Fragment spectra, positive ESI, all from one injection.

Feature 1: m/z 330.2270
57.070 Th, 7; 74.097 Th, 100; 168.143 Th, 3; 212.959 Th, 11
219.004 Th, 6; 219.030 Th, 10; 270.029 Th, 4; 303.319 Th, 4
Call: Ion formula probably C17H32NO5+. tR 2.2 min.
Assigned peaks: 57.070 C4H9+; 74.097 C4H12N+

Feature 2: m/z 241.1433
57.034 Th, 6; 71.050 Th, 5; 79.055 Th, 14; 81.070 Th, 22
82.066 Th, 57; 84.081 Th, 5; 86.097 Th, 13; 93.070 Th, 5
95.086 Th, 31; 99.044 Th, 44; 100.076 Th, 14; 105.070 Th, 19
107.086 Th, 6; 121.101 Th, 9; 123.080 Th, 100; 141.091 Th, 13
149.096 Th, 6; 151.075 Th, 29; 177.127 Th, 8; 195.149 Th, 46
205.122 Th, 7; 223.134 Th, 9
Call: Losses from the precursor: C6H10O4 to 95.086. Fragments with one fitting formula: 149.096 C10H13O+, 141.091 C8H13O2+, 123.080 C8H11O+, 121.101 C9H13+, 107.086 C8H11+, 105.070 C8H9+, 99.044 C5H7O2+, 95.086 C7H11+, 93.070 C7H9+, 86.097 C5H12N+, 84.081 C5H10N+, 82.066 C5H8N+, 81.070 C6H9+, 79.055 C6H7+, 71.050 C4H7O+. tR 2.2 min.

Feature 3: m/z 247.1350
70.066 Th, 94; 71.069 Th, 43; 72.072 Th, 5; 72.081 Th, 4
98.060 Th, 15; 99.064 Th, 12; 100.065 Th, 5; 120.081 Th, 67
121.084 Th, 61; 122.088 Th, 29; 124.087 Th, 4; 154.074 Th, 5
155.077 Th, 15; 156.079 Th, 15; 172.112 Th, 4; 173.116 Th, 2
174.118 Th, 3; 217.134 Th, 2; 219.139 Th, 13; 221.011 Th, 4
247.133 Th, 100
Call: No confident match or formula. tR 2.1 min.

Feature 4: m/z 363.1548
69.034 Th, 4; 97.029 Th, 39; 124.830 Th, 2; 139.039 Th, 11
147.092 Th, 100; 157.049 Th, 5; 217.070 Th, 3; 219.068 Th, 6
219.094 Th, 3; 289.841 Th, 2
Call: Ranked ion formulas (unconfirmed): C18H23N2O6+, score 0.87. If right, neutral C18H22N2O6, [M+H]+. Assuming C18H23N2O6+: fragment formulas: 157.049 C7H9O4+, 147.092 C9H11N2+, 139.039 C7H7O3+, 97.029 C5H5O2+. tR 2.2 min.

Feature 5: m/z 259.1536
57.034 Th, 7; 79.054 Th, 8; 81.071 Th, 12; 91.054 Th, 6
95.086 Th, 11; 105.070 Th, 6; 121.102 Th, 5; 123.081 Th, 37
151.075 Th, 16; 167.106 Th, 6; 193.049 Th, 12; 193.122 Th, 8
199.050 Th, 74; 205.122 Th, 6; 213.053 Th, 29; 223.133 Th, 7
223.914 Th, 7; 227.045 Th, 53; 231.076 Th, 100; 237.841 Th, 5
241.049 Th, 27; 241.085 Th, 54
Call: Ion formula C13H23O5+; adduct and structure open. Another ion of the same compound would help confirm this. Some main peaks are unassigned, so the spectrum may be mixed. tR 2.1 min.

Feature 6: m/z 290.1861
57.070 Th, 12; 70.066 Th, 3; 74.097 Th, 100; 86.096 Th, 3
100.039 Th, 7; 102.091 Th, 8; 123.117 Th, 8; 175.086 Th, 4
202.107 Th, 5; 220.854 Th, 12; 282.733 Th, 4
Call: Ranked ion formulas (unconfirmed): C16H24N3O2+, score 0.87. If right, neutral C16H23N3O2, [M+H]+. Assuming C16H24N3O2+: fragment formulas: 123.117 C9H15+, 102.091 C5H12NO+, 100.039 C4H6NO2+, 74.097 C4H12N+, 57.070 C4H9+. tR 2.1 min.

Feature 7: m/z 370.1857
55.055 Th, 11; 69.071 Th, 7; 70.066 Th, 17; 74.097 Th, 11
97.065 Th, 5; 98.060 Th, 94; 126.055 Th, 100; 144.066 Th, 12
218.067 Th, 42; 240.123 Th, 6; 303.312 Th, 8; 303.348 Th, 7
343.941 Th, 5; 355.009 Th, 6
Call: Ion formula probably C18H28NO7+. tR 2.3 min.
Assigned peaks: 55.055 C4H7+; 69.071 C5H9+; 70.066 C4H8N+; 74.097 C4H12N+; 97.065 C6H9O+; 98.060 C5H8NO+; 126.055 C6H8NO2+; 144.066 C6H10NO3+; 240.123 C12H18NO4+

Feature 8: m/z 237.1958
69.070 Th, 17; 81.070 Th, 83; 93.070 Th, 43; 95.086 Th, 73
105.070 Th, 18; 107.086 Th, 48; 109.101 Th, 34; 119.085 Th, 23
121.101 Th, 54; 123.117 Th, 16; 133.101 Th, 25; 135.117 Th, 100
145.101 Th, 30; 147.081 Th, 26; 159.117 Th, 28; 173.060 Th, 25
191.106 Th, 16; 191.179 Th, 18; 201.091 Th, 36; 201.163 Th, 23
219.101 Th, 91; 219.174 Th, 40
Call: Fragments with one fitting formula: 135.117 C10H15+, 133.101 C10H13+, 123.117 C9H15+, 121.101 C9H13+, 119.085 C9H11+, 109.101 C8H13+, 107.086 C8H11+, 105.070 C8H9+, 95.086 C7H11+, 93.070 C7H9+, 81.070 C6H9+, 69.070 C5H9+. tR 2.2 min.

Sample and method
Source: Streptomyces sp.
MS platform: Q Exactive HF
Title: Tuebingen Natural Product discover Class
Keywords: Natural compounds, Streptomyces
